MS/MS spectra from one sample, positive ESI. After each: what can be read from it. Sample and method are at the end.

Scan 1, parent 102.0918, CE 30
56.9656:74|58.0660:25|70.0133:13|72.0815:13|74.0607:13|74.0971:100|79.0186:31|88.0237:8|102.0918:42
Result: Tentative composition C5H12NO+. Estimated probability 0.83. The spectrum may be mixed. Retention time: 8.9 min.
Peak formulas, by exact mass: 58.0660 C3H8N+ (C2H4O lost); 72.0815 C4H10N+ (CH2O lost); 74.0607 C3H8NO+ (C2H4 lost); 74.0971 C4H12N+ (CO lost); 102.0918 C5H12NO+ (precursor)

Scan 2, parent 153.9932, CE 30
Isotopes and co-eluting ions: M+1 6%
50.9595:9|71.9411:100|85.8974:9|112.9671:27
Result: Reads as inorganic or metal-containing ion. Estimated probability 0.65. Retention time: 8.8 min.

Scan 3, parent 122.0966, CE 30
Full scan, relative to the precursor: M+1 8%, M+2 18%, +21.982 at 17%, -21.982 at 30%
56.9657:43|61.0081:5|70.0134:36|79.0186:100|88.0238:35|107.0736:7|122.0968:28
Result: Tentative composition C8H12N+. The call may need more than this one scan. Some main peaks are unassigned, so the spectrum may be mixed. Retention time: 8.9 min.

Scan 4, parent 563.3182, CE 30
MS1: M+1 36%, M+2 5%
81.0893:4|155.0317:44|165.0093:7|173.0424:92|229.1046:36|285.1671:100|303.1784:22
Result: Unassigned. Retention time: 8.9 min.

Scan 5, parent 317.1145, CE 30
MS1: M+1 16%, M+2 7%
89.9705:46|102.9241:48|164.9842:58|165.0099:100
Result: The ion is C16H22KO4+. Another ion of the same compound would help confirm this. Retention time: 8.8 min.

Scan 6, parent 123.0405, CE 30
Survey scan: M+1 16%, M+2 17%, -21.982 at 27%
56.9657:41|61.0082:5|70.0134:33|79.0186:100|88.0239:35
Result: Reads as magnesium adduct ion (MgC4H7N2O+). Estimated probability 0.75. Retention time: 8.9 min.

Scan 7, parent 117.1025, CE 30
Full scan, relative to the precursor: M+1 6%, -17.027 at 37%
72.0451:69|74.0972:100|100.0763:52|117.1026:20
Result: [M+H]+ of C5H12N2O, probably 1,1-diethylurea, CCN(CC)C(N)=O. Class: Organic carbonic acids and derivatives. Estimated probability 0.75. Retention time: 8.8 min.
Chance of each structure for C5H12N2O [M+H]+: 1,1-diethylurea, CCN(CC)C(N)=O, p=0.75; not listed, p=0.25
Peak formulas, by exact mass: 72.0451 C3H6NO+ (C2H7N lost); 74.0972 C4H12N+ (HNCO lost); 100.0763 C5H10NO+ (NH3 lost); 117.1026 C5H13N2O+ (precursor)

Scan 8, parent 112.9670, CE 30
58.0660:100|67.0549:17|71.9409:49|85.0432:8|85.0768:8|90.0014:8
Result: No annotation. The spectrum may be mixed. Retention time: 8.8 min.

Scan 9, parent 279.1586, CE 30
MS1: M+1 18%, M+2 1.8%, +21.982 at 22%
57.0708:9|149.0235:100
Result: Tentatively Dibutyl phthalate, CCCCOC(=O)c1ccccc1C(=O)OCCCC or a related isomer (C16H22O4, [M+H]+). Class: Benzene and substituted derivatives. Estimated probability 0.68. Retention time: 8.9 min.
Chance of each structure for C16H22O4 [M+H]+: Dibutyl phthalate, CCCCOC(=O)c1ccccc1C(=O)OCCCC, p=0.68; Diisobutyl phthalate, CC(C)COC(=O)c1ccccc1C(=O)OCC(C)C, p=0.09; not listed, p=0.23
Peak formulas, by exact mass: 57.0708 C4H9+; 149.0235 C8H5O3+

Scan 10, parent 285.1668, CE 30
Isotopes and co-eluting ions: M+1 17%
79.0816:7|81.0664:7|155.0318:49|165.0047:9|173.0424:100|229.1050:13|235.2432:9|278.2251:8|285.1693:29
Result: Precursor loses C4H8 to 229.1050. Candidate ion formulas, none certain: C13H26NaO5+ (score 0.13, explains 59%). Retention time: 8.9 min.

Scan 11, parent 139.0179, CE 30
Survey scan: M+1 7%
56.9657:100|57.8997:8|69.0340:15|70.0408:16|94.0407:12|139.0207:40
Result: Unknown. Retention time: 8.8 min.

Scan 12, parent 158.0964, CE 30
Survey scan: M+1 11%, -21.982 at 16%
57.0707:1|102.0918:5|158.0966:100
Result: Tentative composition C11H12N+. A better scan would help confirm this. Retention time: 8.9 min.

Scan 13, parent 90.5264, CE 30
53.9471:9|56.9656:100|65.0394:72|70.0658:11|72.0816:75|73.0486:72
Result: Unassigned. Retention time: 8.9 min.

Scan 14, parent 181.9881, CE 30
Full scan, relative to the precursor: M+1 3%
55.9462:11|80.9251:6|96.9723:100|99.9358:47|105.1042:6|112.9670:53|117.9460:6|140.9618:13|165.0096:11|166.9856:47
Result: Reads as inorganic or metal-containing ion. Estimated probability 0.80. Retention time: 8.9 min.

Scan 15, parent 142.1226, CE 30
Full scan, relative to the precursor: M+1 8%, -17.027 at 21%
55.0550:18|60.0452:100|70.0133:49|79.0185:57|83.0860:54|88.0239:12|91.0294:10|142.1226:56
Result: Tentatively N-Cyclohexylacetamide, CC(=O)NC1CCCCC1 (C8H15NO, [M+H]+). Estimated probability 0.62. Retention time: 8.9 min.
Chance of each structure for C8H15NO [M+H]+: N-Cyclohexylacetamide, CC(=O)NC1CCCCC1, p=0.62; not listed, p=0.38
Peak formulas, by exact mass: 55.0550 C4H7+ (C4H9NO lost); 60.0452 C2H6NO+ (C6H10 lost); 83.0860 C6H11+ (C2H5NO lost); 142.1226 C8H16NO+ (precursor)

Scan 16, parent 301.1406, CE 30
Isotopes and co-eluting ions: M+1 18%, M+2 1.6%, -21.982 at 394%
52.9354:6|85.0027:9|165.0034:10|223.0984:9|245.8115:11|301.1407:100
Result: The ion is C16H22NaO4+. Another ion of the same compound would help confirm this. Retention time: 8.9 min.

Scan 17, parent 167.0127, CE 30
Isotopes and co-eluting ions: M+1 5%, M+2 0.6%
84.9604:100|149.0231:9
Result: Reads as inorganic or metal-containing ion. Estimated probability 0.80. Retention time: 8.9 min.

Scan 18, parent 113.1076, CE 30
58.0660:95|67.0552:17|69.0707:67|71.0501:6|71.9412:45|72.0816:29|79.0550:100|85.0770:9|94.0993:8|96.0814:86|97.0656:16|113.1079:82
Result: The ion is C6H13N2+. A better scan would help confirm this. Estimated probability 0.97. The spectrum may be mixed. Retention time: 8.9 min.
Peak formulas, by exact mass: 58.0660 C3H8N+ (C3H5N lost); 67.0552 C5H7+ (CH6N2 lost); 69.0707 C5H9+ (CH4N2 lost); 72.0816 C4H10N+ (C2H3N lost); 85.0770 C4H9N2+ (C2H4 lost); 96.0814 C6H10N+ (NH3 lost); 113.1079 C6H13N2+ (precursor)

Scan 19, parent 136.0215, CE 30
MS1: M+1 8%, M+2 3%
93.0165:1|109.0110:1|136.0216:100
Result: Tentative composition C7H6NS+. May be an in-source fragment. Estimated probability 0.83. Retention time: 8.9 min.
Peak formulas, by exact mass: 109.0110 C6H5S+ (HCN lost); 136.0216 C7H6NS+ (precursor)

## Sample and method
Organism or sample type: Homo sapiens
Mass spectrometer: Thermo Q Exactive Orbitrap
Time: 24 h
Treatment: normoxia (control)
Material: cultured cells
Method: positive mode, reversed phase
Strain: T24 bladder cancer cell line
Sample: sample source: T24 cells
Data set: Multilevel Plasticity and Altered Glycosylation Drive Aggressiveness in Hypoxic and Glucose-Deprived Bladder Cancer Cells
